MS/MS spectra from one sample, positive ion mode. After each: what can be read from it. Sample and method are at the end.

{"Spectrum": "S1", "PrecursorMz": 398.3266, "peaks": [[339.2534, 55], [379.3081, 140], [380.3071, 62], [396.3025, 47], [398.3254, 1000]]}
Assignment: Precursor loses C3H9N to 339.2534. Best ion formula, uncertain: C23H44NO4+. Elutes at 7.7 min.

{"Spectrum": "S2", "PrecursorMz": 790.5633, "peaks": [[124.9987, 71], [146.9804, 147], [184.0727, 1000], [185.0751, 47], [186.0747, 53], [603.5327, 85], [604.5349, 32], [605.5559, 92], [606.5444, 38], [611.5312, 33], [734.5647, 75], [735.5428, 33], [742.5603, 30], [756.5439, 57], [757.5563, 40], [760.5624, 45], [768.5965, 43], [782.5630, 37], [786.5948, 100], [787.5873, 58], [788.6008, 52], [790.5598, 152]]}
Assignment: Likely formula C42H80NO10P ([M+H]+, ion C42H81NO10P+). Elutes at 11.3 min.

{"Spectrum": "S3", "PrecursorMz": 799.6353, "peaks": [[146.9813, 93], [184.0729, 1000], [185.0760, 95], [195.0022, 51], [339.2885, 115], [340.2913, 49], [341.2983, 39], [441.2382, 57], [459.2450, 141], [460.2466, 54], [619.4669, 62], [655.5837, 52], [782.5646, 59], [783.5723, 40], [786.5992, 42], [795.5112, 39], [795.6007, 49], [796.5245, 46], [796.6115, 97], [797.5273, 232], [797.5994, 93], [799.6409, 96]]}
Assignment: A weak lead: PC O-38:3, C46H88NO7P, [M+H]+. What was isolated is the M+1 isotope of that ion. Elutes at 12.5 min.

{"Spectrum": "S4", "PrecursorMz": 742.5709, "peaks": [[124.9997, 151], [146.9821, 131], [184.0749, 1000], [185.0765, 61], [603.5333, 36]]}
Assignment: Likely formula C42H80NO7P ([M+H]+, ion C42H81NO7P+). Class: Glycerophospholipids. Elutes at 12.0 min.

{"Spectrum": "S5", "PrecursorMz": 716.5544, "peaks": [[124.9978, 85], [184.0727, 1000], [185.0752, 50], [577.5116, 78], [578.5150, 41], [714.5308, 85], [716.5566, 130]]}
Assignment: Likely formula C40H78NO7P ([M+H]+, ion C40H79NO7P+). Class: Glycerophospholipids. Elutes at 10.5 min.

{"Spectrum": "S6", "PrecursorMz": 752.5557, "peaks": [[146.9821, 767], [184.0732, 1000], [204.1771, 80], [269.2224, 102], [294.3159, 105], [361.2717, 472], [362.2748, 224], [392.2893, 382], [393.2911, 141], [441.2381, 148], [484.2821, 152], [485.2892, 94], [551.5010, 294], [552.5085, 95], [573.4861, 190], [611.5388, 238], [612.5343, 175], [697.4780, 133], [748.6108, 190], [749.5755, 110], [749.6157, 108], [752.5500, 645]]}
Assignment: Precursor loses C2H8NO4P to 611.5388. Fragments: 551.5010 C35H67O4+, 392.2893 C20H43NO4P+, 361.2717 C23H37O3+. Best ion formula, uncertain: C43H79NO7P+. Class: Glycerophospholipids. Elutes at 11.6 min.

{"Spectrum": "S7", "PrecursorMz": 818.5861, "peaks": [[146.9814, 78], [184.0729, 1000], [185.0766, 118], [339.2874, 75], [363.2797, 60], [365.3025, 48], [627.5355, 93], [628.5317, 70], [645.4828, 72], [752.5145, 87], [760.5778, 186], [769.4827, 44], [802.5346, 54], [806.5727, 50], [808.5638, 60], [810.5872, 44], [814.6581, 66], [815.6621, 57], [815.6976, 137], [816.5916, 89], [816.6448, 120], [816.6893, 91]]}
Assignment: A weak lead: PC 36:2;O2, C44H84NO10P, [M+H]+. Elutes at 12.7 min.

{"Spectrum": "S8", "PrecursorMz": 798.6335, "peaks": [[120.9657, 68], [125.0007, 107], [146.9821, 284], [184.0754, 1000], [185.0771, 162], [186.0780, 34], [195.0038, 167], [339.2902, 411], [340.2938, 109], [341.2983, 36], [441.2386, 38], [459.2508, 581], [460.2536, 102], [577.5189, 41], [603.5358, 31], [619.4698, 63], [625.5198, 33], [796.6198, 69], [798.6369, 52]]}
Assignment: Peaks explained: 619.4698 C34H68O7P+, 459.2508 C23H40O7P+, 339.2902 C21H39O3+, 195.0038 C5H8O6P+. Likely the lipid PC O-38:3 (C46H88NO7P, [M+H]+). Elutes at 12.5 min.

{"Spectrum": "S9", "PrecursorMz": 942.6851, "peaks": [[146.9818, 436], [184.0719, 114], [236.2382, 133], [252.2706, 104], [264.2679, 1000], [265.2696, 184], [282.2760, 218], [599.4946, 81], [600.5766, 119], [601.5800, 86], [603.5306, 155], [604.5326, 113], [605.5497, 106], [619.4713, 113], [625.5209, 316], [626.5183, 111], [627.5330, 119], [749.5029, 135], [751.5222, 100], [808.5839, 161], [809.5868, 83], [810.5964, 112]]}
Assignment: Likely the lipid Hex2Cer 40:3;O2 (C52H95NO13, [M+H]+). Elutes at 13.0 min.

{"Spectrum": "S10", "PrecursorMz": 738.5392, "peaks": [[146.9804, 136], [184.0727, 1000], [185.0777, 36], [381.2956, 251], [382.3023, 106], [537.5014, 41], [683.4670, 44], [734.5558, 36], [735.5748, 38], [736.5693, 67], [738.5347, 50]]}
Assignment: Likely formula C42H76NO7P ([M+H]+, ion C42H77NO7P+). This scan alone may not settle the call. Elutes at 10.5 min.

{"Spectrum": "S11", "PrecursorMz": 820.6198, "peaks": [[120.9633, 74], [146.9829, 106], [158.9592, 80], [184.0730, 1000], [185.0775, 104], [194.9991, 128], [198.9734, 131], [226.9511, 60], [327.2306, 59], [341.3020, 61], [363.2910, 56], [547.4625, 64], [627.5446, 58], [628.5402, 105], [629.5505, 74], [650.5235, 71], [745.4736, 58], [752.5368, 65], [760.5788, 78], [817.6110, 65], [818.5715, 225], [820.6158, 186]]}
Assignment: Likely formula C48H86NO7P ([M+H]+, ion C48H87NO7P+). Elutes at 13.0 min.

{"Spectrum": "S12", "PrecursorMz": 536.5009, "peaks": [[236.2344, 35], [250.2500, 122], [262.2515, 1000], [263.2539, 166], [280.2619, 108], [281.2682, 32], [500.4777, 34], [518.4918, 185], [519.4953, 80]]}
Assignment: Precursor loses H2O to 518.4918. Main product ions: 518.4918 C34H64NO2+, 280.2619 C18H34NO+, 262.2515 C18H32N+. A weak lead: Cer 34:2;O2, C34H65NO3, [M+H]+. Elutes at 13.1 min.

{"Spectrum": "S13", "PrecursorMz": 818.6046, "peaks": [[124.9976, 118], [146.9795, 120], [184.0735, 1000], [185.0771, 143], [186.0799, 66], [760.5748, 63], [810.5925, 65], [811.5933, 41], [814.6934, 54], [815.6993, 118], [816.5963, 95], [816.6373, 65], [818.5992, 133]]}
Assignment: Likely formula C48H84NO7P ([M+H]+, ion C48H85NO7P+). This scan alone may not settle the call. Elutes at 11.4 min.

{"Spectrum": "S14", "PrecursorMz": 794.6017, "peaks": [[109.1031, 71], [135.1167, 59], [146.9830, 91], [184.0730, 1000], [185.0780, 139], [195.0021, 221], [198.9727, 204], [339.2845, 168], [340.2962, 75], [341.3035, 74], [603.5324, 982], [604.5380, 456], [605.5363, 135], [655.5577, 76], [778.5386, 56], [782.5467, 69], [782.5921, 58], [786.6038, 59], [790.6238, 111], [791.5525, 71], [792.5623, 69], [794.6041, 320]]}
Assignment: A weak lead: PC O-38:5, C46H84NO7P, [M+H]+. This scan alone may not settle the call. Elutes at 13.2 min.

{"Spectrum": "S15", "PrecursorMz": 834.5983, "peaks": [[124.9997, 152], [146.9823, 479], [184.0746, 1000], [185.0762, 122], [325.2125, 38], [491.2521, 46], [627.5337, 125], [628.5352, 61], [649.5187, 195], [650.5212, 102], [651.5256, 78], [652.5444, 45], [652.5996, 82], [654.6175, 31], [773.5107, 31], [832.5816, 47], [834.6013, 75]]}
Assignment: Likely formula C48H84NO8P ([M+H]+, ion C48H85NO8P+). Class: Glycerophospholipids. Elutes at 9.9 min.

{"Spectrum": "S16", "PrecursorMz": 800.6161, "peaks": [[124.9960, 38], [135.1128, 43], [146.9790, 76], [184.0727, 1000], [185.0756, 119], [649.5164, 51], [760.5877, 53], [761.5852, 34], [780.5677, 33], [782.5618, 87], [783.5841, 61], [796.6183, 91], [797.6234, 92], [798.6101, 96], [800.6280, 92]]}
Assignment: Likely formula C45H86NO8P ([M+H]+, ion C45H87NO8P+). This scan alone may not settle the call. Elutes at 11.6 min.

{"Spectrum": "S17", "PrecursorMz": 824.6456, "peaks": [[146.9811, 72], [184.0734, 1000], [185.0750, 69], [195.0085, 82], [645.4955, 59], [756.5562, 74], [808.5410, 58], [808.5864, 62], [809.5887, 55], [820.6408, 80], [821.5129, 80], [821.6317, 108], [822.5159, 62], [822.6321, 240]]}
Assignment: Likely formula C48H90NO7P ([M+H]+, ion C48H91NO7P+). Elutes at 13.2 min.

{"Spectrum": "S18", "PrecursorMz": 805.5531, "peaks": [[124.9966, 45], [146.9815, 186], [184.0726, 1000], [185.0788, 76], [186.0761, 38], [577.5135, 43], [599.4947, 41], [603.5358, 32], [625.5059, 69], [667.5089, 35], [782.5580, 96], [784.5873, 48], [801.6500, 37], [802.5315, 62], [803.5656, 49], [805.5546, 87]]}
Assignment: Best ion formula, uncertain: C46H79NO8P+. What was isolated is the M+1 isotope of that ion. Elutes at 12.1 min.

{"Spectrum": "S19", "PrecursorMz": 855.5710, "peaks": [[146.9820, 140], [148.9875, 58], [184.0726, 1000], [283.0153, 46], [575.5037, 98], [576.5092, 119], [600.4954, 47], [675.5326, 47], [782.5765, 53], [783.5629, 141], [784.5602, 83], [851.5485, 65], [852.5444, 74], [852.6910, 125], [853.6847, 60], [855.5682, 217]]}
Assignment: Likely the lipid PC 42:10 (C50H80NO8P, [M+H]+). What was isolated is the M+1 isotope of that ion. Elutes at 12.0 min.

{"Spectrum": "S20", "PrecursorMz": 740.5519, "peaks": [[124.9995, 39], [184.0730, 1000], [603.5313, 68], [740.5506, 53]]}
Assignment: Tentative formulas, best first: C40H80NNaO7P+ (score 0.36, explains 87%). Elutes at 11.0 min.

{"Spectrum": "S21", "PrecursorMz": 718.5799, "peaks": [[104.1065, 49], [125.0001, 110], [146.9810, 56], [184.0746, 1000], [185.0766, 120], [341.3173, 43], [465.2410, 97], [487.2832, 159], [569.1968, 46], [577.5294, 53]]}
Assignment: Fragments: 577.5294 C34H74O4P+, 341.3173 C25H41+, 104.1065 C5H14NO+. Likely the lipid PC O-32:1 (C40H80NO7P, [M+H]+). Elutes at 8.4 min.

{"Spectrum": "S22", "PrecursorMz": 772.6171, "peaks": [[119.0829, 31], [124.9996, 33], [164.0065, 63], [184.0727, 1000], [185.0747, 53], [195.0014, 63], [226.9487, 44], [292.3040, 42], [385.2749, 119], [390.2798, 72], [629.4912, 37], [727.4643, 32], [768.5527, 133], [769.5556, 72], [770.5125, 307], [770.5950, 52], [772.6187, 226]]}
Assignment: Likely formula C44H86NO7P ([M+H]+, ion C44H87NO7P+). Elutes at 13.4 min.

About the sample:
Sample origin: Homo sapiens
Instrument: maXis
Preparation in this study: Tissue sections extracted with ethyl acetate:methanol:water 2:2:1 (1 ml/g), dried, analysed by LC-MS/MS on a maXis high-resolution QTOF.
Extract: ethyl acetate:methanol:water 2:2:1
Clinical group: cystic fibrosis
Material: lung tissue
Study: Cystic Fibrosis Human lung tissue
Tags: cystic fibrosis, human tissue, lung
